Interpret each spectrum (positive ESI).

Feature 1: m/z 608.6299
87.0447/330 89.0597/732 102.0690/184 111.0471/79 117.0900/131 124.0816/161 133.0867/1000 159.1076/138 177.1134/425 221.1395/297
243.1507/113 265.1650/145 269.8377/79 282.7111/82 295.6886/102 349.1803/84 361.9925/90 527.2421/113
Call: Fragments with one fitting formula: 89.0597 C4H9O2+, 87.0447 C4H7O2+. Commonly read as 89.0597 (polyethylene glycol unit), though other structures fit. It comes off at 4.1 min.

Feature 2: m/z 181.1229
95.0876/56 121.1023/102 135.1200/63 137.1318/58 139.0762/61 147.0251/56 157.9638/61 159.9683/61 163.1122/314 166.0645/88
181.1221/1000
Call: Assigned ions: 163.1122 C11H15O+, 137.1318 C10H17+. Tentatively Dihydroactinidiolide, CC1(C)CCCC2(C)OC(=O)C=C12 (C11H16O2, [M+H]+). It comes off at 4.1 min.

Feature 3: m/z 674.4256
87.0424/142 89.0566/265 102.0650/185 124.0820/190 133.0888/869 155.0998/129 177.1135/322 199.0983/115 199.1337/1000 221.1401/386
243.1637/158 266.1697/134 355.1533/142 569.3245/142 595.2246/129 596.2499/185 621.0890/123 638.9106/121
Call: Fragments with one fitting formula: 102.0650 C3H8N3O+. It comes off at 4.2 min.

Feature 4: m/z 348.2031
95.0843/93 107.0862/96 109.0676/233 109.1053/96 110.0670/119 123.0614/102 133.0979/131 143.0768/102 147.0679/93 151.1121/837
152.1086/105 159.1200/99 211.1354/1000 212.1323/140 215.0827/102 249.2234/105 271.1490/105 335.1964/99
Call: Composition C16H30NO7+; not identified further. A better scan would help confirm this. Estimated probability 0.94. It comes off at 4.2 min.

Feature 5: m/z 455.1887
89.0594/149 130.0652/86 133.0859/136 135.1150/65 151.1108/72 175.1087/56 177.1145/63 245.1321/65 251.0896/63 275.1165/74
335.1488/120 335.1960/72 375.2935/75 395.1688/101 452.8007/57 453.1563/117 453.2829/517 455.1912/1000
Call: Precursor loses C2H4O2 to 395.1688. Fragments with one fitting formula: 130.0652 C9H8N+, 89.0594 C4H9O2+. Commonly read as 130.0652 (indole methylene), 89.0594 (polyethylene glycol unit), though other structures fit. It comes off at 4.3 min.

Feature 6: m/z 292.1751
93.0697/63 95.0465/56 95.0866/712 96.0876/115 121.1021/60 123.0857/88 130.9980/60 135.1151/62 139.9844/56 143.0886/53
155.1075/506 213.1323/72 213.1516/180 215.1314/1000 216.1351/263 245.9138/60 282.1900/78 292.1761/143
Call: Ion formula probably C13H26NO6+. A better scan would help confirm this. It comes off at 4.3 min.

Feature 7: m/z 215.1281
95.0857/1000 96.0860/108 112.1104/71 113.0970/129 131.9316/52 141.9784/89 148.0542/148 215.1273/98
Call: Likely formula C11H18O4 ([M+H]+, ion C11H19O4+). A better scan would help confirm this. Estimated probability 0.82. It comes off at 4.3 min.
Chance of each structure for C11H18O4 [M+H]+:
[2-(acetyloxymethyl)cyclopentyl]methyl acetate, CC(=O)OCC1CCCC1COC(C)=O: 0.09
[1-(acetyloxymethyl)cyclopentyl]methyl acetate, CC(=O)OCC1(COC(C)=O)CCCC1: 0.05
[(1R,2R)-2-acetyloxycycloheptyl] acetate, CC(=O)OC1CCCCCC1OC(C)=O: 0.03
other: 0.83

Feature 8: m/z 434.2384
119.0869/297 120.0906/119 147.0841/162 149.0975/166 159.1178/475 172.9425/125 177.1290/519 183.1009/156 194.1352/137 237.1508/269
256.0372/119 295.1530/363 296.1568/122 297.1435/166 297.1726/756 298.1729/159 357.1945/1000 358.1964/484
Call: Composition C20H36NO9+; not identified further. A better scan would help confirm this. It comes off at 4.3 min.

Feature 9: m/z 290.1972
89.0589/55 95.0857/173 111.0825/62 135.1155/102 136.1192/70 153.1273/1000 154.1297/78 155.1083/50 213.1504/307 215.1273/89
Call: Ion formula probably C14H28NO5+. Another ion of the same compound would help confirm this. Estimated probability 0.81. It comes off at 4.3 min.

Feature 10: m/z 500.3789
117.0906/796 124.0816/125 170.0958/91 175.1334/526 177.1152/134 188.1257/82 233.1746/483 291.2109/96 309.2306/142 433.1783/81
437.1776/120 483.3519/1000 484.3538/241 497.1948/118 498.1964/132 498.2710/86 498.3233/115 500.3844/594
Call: Formula candidates: C28H51N3NaO3+ 0.14. Precursor loses NH3 to 483.3519. Fragments with one fitting formula: 170.0958 C12H12N+. It comes off at 4.4 min.

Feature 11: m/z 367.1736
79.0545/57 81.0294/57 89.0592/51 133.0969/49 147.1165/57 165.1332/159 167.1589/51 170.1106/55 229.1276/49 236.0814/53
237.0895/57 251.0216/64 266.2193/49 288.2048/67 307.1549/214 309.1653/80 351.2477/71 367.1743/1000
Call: Ion formula probably C17H28NaO7+. A better scan would help confirm this. It comes off at 4.4 min.

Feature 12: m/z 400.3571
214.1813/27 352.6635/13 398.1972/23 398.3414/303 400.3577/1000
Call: Composition C27H46NO+; not identified further. A better scan would help confirm this. It comes off at 4.4 min.

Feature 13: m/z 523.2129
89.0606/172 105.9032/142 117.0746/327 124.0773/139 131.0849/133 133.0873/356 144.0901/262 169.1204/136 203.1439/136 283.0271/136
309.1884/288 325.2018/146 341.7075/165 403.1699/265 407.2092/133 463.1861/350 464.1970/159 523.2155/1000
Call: Ion formula probably C24H36NaO11+. A better scan would help confirm this. It comes off at 4.4 min.

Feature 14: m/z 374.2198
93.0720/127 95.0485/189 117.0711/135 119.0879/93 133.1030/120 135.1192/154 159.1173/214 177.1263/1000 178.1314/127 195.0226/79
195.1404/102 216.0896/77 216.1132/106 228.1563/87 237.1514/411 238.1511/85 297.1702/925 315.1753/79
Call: Composition C18H32NO7+; not identified further. A better scan would help confirm this. Estimated probability 0.93. It comes off at 4.5 min.

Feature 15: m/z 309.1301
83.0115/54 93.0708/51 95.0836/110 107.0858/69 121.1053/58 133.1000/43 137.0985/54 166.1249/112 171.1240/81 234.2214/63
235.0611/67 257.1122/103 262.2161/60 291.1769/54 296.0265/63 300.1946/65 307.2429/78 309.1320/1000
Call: Ion formula probably C14H22NaO6+. A better scan would help confirm this. It comes off at 4.5 min.

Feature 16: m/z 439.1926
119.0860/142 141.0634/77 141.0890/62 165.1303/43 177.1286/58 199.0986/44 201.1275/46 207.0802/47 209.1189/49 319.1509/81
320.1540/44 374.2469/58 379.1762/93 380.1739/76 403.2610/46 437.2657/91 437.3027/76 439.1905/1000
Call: Ion formula probably C20H32NaO9+. A better scan would help confirm this. It comes off at 4.5 min.

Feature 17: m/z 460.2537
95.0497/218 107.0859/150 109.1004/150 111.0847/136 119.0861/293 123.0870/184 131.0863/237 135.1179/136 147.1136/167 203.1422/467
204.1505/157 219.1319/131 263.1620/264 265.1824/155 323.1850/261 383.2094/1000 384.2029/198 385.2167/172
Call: Fragment formulas: 323.1850 C18H27O5+, 203.1422 C14H19O+, 119.0861 C9H11+, 95.0497 C6H7O+. Ion formula probably C22H38NO9+. It comes off at 4.8 min.

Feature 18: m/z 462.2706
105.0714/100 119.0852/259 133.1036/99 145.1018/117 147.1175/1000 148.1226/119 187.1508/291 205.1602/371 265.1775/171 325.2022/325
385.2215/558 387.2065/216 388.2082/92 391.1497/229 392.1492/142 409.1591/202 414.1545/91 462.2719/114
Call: Fragments with one fitting formula: 147.1175 C11H15+, 145.1018 C11H13+, 119.0852 C9H11+. It comes off at 4.9 min.

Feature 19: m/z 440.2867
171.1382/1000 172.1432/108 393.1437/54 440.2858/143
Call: Likely formula C20H38O9 ([M+NH4]+, ion C20H42NO9+). A better scan would help confirm this. Estimated probability 0.83. It comes off at 4.9 min.
Chance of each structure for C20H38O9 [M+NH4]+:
CCCCCCCC(=O)OCCOCCOCCOCCOCCOCC(=O)O: 0.10
other: 0.90

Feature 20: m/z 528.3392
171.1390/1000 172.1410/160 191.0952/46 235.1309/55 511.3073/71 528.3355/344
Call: Ion formula probably C24H50NO11+. A better scan would help confirm this. It comes off at 5.0 min.

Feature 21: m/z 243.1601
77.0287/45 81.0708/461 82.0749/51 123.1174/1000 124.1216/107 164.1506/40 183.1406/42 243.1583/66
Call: Likely formula C13H22O4 ([M+H]+, ion C13H23O4+). A better scan would help confirm this. Estimated probability 0.87. It comes off at 5.0 min.

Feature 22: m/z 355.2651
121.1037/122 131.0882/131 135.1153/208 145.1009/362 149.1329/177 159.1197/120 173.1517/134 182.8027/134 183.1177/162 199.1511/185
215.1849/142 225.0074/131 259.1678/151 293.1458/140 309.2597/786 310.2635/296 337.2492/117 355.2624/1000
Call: Ion formula probably C24H35O2+. A better scan would help confirm this. It comes off at 5.0 min.

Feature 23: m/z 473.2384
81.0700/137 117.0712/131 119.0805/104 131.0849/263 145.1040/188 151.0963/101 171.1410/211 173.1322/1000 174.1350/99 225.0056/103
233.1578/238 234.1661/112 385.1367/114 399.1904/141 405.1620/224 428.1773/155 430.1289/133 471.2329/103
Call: Ion formula probably C23H37O10+. A better scan would help confirm this. Much of the strong signal is not assigned to this ion. It comes off at 5.1 min.

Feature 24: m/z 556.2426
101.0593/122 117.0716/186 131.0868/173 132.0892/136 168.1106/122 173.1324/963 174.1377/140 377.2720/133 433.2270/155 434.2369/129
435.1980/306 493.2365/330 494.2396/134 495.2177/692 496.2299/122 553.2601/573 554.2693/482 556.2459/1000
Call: Fragments with one fitting formula: 173.1324 C13H17+. It comes off at 5.1 min.

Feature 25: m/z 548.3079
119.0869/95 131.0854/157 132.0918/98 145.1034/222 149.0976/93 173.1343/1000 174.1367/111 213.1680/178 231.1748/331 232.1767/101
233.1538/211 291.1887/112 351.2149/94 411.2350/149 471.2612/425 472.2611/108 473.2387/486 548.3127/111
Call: Ion formula probably C26H46NO11+. A better scan would help confirm this. It comes off at 5.1 min.

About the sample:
Source: Homo sapiens
Acquired on: maXis impact HD
Method: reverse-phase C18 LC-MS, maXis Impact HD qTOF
Material: stool (fecal swab)
Extract: 90% ethanol-water
Data set: American Gut Phase 1 - Metabolomics
Keywords: human, stool, fecal, metabolome
